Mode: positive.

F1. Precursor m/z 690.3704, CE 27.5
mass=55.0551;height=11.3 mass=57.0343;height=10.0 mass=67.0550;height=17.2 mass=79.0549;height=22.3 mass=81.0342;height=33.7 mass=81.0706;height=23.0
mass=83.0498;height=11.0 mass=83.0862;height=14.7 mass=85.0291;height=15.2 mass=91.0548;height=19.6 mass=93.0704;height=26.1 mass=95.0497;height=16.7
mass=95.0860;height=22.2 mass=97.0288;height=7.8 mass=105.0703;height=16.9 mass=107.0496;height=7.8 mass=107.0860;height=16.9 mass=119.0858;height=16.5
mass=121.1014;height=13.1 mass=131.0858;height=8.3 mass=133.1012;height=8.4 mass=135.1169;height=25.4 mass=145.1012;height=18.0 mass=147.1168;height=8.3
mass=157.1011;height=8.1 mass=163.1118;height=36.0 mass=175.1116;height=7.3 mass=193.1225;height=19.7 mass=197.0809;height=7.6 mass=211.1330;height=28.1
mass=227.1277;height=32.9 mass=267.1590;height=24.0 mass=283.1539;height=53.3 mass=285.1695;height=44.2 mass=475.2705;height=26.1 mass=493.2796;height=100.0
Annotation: Tentatively the lipid MGDG 24:5;O4 (C33H52O14, [M+NH4]+).

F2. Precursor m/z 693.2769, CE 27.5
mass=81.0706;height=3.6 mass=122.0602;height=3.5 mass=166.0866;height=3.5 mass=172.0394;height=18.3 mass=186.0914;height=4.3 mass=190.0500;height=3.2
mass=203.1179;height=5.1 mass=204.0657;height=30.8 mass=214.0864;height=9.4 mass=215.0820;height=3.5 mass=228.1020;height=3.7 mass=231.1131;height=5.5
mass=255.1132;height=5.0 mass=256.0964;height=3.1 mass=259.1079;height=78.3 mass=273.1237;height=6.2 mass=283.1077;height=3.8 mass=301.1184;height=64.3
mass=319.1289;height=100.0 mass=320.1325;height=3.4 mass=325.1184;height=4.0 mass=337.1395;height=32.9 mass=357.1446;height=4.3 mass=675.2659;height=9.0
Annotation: Tentative composition C35H41N4O11+.

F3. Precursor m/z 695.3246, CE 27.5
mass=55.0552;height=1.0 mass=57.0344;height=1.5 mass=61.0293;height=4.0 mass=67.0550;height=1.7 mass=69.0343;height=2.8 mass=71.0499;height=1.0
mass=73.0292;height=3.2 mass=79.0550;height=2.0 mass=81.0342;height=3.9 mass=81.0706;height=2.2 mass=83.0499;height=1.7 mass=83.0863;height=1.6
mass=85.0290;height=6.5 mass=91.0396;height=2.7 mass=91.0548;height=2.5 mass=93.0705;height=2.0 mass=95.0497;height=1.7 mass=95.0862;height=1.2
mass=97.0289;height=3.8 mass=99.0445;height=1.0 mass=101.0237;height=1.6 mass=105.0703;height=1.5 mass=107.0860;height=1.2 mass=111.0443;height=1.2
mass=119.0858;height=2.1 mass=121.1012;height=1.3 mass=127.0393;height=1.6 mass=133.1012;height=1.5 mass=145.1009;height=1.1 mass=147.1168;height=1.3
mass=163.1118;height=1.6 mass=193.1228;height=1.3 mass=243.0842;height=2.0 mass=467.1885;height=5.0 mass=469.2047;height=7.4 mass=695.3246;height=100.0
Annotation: Tentative composition C33H52NaO14+.

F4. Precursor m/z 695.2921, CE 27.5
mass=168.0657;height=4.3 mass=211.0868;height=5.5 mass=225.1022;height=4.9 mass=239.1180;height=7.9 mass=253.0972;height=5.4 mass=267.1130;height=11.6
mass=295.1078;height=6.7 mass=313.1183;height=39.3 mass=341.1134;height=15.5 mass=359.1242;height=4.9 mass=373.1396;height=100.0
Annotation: Likely formula C35H42N4O11 ([M+H]+, ion C35H43N4O11+). Class: Tetrapyrroles and derivatives.

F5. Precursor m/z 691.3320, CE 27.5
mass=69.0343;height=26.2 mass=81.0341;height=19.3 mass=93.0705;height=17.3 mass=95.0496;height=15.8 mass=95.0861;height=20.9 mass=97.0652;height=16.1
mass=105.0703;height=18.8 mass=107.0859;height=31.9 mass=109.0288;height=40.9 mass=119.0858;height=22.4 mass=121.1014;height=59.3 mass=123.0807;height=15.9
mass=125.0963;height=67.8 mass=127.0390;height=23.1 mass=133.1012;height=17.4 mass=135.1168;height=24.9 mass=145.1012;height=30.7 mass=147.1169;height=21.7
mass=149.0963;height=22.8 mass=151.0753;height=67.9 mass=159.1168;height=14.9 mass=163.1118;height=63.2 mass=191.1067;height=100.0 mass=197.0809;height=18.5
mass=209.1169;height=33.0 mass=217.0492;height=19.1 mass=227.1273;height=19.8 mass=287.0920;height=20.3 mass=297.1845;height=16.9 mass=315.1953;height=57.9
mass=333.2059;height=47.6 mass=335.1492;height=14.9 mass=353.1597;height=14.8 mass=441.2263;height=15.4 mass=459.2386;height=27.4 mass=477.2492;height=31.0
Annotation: Tentative composition C36H51O13+.

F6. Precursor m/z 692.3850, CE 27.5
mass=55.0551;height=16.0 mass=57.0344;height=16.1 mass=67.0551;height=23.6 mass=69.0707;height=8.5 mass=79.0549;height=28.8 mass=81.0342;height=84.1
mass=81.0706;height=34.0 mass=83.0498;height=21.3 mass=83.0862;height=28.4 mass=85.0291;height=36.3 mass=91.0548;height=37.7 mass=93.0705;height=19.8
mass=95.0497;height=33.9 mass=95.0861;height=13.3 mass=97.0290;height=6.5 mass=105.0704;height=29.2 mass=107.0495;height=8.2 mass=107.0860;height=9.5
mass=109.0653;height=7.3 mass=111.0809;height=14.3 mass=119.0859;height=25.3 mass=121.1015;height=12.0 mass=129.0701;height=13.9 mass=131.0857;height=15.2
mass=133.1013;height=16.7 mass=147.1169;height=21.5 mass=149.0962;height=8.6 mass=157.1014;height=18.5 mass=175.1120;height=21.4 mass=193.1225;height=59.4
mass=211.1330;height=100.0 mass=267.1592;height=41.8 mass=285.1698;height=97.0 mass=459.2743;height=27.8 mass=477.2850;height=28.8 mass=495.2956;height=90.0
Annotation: Tentatively the lipid MGDG 24:4;O4 (C33H54O14, [M+NH4]+).

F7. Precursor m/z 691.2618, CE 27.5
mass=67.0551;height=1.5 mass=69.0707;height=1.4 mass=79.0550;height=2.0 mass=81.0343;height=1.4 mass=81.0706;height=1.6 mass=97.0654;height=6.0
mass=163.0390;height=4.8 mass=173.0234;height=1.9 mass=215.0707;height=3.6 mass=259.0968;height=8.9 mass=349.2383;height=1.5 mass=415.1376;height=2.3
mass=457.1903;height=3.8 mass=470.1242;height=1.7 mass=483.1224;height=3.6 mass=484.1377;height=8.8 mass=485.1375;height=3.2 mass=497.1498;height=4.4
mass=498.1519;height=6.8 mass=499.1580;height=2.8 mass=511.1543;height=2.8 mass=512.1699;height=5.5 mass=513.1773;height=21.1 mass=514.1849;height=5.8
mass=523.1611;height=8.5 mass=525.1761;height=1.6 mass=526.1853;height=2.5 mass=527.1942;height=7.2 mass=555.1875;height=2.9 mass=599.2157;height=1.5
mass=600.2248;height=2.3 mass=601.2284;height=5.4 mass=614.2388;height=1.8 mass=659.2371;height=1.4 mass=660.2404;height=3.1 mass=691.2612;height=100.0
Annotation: By mass alone: 97.0654 C6H9O+, 81.0706 C6H9+, 81.0343 C5H5O+. Formula candidates: C35H39N4O11+ 0.22.

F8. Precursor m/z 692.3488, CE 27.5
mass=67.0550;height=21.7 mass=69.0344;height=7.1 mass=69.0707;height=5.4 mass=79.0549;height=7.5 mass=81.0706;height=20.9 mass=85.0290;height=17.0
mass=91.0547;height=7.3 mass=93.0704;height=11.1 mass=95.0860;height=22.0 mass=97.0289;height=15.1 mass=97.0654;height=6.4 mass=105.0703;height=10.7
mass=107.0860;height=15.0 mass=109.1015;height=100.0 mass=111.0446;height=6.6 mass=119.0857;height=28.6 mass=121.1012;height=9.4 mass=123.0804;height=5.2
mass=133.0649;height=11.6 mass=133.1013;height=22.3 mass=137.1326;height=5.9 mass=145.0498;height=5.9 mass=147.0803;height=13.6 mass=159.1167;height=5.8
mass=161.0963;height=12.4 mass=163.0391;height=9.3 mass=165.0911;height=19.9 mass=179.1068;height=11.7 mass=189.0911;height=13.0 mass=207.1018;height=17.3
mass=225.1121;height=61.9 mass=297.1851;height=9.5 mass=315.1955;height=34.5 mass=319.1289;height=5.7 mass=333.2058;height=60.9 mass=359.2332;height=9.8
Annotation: Tentative composition C32H54NO15+.

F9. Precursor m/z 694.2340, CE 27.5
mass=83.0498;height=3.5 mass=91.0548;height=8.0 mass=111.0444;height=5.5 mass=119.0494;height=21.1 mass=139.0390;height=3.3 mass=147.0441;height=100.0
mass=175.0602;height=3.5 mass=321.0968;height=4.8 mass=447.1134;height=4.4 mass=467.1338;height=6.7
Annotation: Likely formula C32H36O16 ([M+NH4]+, ion C32H40NO16+). Class: Organooxygen compounds.

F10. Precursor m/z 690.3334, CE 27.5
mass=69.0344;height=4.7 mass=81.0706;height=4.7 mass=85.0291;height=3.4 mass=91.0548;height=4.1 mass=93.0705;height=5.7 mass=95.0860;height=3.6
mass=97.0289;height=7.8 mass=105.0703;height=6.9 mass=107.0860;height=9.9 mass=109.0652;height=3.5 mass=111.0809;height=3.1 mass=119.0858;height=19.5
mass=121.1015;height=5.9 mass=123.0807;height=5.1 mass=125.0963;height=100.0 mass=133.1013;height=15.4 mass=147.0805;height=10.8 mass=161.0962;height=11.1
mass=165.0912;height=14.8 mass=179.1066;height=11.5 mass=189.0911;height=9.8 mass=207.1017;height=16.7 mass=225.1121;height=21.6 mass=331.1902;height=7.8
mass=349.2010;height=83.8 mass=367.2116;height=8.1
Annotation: Likely formula C32H48O15 ([M+NH4]+, ion C32H52NO15+).

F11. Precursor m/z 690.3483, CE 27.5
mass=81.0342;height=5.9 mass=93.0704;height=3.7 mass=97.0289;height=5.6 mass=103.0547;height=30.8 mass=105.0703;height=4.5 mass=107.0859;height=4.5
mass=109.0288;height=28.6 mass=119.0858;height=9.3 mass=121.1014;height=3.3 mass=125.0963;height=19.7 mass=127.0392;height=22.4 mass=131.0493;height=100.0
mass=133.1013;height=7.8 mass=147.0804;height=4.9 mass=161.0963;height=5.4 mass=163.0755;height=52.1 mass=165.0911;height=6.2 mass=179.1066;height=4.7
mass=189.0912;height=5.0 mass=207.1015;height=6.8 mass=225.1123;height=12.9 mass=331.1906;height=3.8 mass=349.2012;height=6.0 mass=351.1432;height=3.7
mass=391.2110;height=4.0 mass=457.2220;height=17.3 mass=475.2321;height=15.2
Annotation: Likely formula C36H48O12 ([M+NH4]+, ion C36H52NO12+).

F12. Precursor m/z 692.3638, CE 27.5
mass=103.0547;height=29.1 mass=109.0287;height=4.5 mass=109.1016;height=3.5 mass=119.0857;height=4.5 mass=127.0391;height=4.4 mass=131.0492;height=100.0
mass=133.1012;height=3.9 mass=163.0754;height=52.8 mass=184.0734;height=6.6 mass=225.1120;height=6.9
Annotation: Likely formula C36H50O12 ([M+NH4]+, ion C36H54NO12+).

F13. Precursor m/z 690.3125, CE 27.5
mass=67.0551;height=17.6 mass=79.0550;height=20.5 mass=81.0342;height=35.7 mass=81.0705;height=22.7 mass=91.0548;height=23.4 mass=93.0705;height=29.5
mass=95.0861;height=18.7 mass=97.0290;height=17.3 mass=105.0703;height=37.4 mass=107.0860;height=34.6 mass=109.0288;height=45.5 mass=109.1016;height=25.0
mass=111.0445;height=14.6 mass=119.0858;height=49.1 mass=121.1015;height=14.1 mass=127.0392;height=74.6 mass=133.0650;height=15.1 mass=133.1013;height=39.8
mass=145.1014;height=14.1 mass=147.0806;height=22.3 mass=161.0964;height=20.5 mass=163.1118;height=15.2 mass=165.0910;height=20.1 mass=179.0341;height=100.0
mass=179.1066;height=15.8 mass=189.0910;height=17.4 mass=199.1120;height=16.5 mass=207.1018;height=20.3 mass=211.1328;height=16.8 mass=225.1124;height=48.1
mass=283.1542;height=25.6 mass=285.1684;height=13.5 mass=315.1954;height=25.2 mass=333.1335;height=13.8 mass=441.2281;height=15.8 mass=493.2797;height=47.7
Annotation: By mass alone: 127.0392 C6H7O3+, 119.0858 C9H11+, 109.0288 C6H5O2+. Formula candidates: C35H48NO13+ 0.56.

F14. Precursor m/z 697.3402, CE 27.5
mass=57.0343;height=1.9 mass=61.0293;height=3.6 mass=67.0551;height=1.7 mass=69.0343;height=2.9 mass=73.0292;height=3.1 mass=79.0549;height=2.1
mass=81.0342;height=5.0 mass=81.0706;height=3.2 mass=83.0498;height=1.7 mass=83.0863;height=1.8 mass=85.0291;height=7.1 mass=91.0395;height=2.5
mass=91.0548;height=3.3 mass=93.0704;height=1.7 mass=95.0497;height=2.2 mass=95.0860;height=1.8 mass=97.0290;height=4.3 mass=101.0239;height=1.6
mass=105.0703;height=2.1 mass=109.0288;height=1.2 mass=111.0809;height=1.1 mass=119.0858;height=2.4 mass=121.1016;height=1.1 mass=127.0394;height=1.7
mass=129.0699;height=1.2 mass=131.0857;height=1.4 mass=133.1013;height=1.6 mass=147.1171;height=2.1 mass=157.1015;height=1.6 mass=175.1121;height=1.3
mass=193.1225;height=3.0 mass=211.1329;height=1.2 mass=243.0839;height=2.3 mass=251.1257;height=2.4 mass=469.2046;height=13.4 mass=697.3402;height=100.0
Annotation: Tentatively the lipid MGDG 24:4;O4 (C33H54O14, [M+Na]+).

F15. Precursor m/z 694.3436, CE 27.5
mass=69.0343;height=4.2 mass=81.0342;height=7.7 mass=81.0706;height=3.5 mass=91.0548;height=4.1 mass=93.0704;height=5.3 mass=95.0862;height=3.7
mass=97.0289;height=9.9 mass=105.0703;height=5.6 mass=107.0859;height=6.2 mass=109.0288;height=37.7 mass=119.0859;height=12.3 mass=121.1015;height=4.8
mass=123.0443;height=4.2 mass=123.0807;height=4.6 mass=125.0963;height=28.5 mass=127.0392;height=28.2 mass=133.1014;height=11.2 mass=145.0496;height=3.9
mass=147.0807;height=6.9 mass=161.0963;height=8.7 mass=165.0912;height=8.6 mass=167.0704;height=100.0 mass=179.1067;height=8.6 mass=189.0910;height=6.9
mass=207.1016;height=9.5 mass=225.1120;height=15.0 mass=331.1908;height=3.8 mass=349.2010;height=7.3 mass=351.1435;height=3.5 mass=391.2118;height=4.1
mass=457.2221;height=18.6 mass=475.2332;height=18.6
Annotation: Tentative composition C35H52NO13+.

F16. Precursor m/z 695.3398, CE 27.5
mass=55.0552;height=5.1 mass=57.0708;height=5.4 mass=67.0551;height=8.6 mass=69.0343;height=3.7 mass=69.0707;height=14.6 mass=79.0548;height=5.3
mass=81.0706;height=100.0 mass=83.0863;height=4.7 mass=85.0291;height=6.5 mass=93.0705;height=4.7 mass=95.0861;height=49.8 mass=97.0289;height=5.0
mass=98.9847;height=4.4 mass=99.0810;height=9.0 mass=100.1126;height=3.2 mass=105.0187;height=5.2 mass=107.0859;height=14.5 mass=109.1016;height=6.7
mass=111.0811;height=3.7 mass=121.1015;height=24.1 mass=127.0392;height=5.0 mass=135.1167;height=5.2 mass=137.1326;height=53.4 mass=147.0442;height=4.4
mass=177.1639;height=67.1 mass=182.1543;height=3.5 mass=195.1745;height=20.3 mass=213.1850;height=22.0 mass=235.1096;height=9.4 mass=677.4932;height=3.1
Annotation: By mass alone: 137.1326 C10H17+, 95.0861 C7H11+, 81.0706 C6H9+. Formula candidates: C37H52NaO11+ 0.24.

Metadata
Study organism: Solidago canadensis
Mass spectrometer: Q Exactive
Title: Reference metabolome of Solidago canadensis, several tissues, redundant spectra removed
